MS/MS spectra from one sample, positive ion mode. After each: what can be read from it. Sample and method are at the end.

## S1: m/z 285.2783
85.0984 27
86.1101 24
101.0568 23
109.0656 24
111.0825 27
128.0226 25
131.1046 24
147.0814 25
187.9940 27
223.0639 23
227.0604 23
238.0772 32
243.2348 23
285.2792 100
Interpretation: Formula: undetermined. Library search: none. Observed at 3.2 min.

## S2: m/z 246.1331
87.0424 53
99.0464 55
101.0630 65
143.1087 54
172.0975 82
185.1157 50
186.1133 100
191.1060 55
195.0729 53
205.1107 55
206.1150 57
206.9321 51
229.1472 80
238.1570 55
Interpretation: Best ion formula, uncertain: C11H20NO5+. A better scan would help confirm this. Much of the strong signal is not assigned to this ion. Observed at 3.2 min.

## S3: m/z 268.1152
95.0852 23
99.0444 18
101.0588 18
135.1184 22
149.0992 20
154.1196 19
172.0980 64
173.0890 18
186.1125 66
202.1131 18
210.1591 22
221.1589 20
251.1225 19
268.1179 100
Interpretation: Small ions: 99.0444 C5H7O2+, 95.0852 C7H11+. Formula: undetermined. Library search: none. Observed at 3.1 min.

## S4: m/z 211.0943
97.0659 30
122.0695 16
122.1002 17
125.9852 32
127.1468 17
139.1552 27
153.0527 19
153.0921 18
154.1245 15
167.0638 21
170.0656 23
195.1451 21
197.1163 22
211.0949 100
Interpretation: Best ion formula, uncertain: C9H16NaO4+. Another ion of the same compound would help confirm this. Much of the strong signal is not assigned to this ion. Observed at 3.2 min.

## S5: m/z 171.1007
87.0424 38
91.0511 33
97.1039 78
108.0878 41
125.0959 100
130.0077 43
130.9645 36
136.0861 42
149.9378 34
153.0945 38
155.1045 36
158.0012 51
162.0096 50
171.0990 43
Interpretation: Composition C9H15O3+; not identified further. A better scan would help confirm this. Much of the strong signal is not assigned to this ion. Observed at 3.2 min.

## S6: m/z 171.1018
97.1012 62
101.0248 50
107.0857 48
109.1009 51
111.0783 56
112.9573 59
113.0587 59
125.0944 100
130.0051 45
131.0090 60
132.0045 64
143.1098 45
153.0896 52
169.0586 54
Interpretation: Likely formula C9H14O3 ([M+H]+, ion C9H15O3+). Observed at 3.2 min.

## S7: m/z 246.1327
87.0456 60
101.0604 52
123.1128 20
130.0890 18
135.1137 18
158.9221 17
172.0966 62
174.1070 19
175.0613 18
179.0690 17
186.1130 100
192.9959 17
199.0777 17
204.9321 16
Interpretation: Best ion formula, uncertain: C11H20NO5+. A better scan would help confirm this. Observed at 3.1 min.

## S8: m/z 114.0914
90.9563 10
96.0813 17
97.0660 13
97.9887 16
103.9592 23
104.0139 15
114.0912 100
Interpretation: Likely formula C6H11NO ([M+H]+, ion C6H12NO+). Observed at 3.2 min.

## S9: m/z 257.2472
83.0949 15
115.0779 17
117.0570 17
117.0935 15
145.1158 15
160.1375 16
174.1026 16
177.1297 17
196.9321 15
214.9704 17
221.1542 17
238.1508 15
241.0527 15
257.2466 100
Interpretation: Best ion formula, uncertain: C16H33O2+. A better scan would help confirm this. Much of the strong signal is not assigned to this ion. Observed at 3.2 min.

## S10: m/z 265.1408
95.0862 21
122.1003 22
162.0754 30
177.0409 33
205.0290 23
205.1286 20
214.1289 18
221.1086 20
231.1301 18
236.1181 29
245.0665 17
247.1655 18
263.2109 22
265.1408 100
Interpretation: Best ion formula, uncertain: C13H22NaO4+. Another ion of the same compound would help confirm this. Much of the strong signal is not assigned to this ion. Observed at 3.2 min.

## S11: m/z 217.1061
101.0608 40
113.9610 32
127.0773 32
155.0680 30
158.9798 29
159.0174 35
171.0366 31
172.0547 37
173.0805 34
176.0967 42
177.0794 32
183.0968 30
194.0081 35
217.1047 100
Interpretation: Best ion formula, uncertain: C9H14N4NaO+. A better scan would help confirm this. Much of the strong signal is not assigned to this ion. Observed at 3.1 min.

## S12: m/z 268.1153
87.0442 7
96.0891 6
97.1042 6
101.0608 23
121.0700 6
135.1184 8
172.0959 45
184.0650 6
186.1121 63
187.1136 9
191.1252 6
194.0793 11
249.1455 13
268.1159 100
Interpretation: Small ions: 101.0608 C5H9O2+, 87.0442 C4H7O2+. Formula: undetermined. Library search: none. Observed at 3.1 min.

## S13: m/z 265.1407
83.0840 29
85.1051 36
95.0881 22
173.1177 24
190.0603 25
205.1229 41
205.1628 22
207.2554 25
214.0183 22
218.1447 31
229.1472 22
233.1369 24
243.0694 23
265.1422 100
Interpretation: Best ion formula, uncertain: C13H22NaO4+. Another ion of the same compound would help confirm this. Much of the strong signal is not assigned to this ion. Observed at 3.2 min.

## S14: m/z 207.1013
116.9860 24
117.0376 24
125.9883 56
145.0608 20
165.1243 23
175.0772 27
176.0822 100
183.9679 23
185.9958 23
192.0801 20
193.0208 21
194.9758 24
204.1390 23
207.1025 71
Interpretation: Best ion formula, uncertain: C12H15O3+. Much of the strong signal is not assigned to this ion. Observed at 3.2 min.

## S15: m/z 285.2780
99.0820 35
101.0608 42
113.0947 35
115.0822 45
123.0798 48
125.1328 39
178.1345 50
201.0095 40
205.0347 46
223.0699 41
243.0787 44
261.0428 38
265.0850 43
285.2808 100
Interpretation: Small ions: 125.1328 C9H17+, 101.0608 C5H9O2+. Formula: undetermined. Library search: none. Observed at 3.1 min.

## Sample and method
Source: Homo sapiens
Acquired on: maXis
Preparation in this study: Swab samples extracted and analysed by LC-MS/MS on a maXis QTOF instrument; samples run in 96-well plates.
Material: skin of right hand
Study: Amazon skin and environmental samples
Tags: Amazon, skin, environment
